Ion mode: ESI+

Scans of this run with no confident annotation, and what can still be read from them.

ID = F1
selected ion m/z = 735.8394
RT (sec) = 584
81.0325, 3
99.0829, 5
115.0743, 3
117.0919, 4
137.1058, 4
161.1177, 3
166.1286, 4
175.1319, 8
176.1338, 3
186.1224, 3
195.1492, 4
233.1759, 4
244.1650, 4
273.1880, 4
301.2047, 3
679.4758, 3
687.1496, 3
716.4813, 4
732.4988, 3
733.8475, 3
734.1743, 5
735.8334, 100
Low-mass fragments fit 161.1177 C8H17O3+.

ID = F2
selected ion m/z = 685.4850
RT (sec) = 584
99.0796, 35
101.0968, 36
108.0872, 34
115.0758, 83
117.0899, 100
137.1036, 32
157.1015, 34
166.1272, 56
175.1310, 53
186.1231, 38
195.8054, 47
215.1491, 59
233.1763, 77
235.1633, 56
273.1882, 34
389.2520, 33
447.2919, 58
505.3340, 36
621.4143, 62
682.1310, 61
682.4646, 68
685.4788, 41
Low-mass fragments fit 157.1015 C12H13+, 115.0758 C6H11O2+.

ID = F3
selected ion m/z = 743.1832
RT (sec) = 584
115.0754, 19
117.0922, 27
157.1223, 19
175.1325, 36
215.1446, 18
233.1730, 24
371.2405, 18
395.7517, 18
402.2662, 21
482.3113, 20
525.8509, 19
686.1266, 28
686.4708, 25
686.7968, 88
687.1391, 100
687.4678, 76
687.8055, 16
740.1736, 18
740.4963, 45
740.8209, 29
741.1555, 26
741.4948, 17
Low-mass fragments fit 157.1223 C9H17O2+, 115.0754 C6H11O2+.
